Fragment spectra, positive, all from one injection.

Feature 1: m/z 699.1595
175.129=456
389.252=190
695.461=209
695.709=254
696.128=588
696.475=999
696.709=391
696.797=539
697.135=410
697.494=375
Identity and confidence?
No confident formula. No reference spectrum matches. It comes off at 9.9 min.

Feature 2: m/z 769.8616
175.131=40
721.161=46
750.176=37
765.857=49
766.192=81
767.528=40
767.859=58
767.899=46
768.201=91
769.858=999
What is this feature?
No confident formula. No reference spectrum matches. It comes off at 9.9 min.

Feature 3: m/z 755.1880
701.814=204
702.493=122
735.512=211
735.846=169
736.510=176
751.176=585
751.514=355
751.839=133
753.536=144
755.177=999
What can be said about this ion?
No confident formula. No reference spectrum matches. It comes off at 9.9 min.

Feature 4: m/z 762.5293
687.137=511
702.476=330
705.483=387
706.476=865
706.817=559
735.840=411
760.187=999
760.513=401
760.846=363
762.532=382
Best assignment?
Tentative composition C40H77NO10P+. A better scan would help confirm this. It comes off at 9.9 min.

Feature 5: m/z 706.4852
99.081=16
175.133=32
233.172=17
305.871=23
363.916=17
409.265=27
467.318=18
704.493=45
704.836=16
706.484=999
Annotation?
Low-mass fragments fit 99.081 C6H11O+. No confident formula. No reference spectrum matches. It comes off at 9.9 min.

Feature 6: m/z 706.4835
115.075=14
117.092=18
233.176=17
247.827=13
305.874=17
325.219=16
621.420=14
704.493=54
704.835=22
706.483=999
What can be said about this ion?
Low-mass fragments fit 115.075 C6H11O2+. No confident formula. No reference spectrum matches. It comes off at 10.0 min.

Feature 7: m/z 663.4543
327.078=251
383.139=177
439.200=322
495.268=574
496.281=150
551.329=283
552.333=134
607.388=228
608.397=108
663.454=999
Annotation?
Tentatively Tris(2,4-di-tert-butylphenyl)phosphate, CC(C)(C)c1ccc(OP(=O)(Oc2ccc(C(C)(C)C)cc2C(C)(C)C)Oc2ccc(C(C)(C)C)cc2C(C)(C)C)c(C(C)(C)C)c1 (C42H63O4P, [M+H]+). It comes off at 10.0 min.

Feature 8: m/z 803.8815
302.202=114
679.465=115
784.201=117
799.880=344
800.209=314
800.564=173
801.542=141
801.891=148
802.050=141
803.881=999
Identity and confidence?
No confident formula. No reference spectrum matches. It comes off at 10.0 min.

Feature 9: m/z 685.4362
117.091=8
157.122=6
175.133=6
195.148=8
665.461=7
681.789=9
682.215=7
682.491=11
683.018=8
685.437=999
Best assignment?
Composition C42H63NaO4P+; not identified further. Another ion of the same compound would help confirm this. It comes off at 10.0 min.

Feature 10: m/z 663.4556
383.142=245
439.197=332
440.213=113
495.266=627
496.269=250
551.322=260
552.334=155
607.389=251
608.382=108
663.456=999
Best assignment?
Composition C42H64O4P+; not identified further. A better scan would help confirm this. It comes off at 10.0 min.

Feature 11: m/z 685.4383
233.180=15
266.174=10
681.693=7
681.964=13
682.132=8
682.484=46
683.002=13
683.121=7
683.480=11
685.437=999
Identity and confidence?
Tentative composition C42H63NaO4P+. Another ion of the same compound would help confirm this. It comes off at 10.1 min.

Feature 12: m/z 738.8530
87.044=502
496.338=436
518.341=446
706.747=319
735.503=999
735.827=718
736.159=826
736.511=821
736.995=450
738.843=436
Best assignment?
Low-mass fragments fit 87.044 C4H7O2+. No confident formula. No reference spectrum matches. It comes off at 10.1 min.

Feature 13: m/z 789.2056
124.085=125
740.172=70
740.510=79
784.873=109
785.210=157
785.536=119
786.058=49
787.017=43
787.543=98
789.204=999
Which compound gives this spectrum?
No confident formula. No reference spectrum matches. It comes off at 10.1 min.

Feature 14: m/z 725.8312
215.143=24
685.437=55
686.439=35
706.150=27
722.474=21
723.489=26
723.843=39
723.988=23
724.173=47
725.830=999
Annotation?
No confident formula. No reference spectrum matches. It comes off at 10.2 min.

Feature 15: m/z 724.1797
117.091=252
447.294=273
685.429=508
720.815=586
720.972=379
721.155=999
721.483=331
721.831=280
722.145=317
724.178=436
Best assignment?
Low-mass fragments fit 117.091 C6H13O2+. No confident formula. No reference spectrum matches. It comes off at 10.2 min.
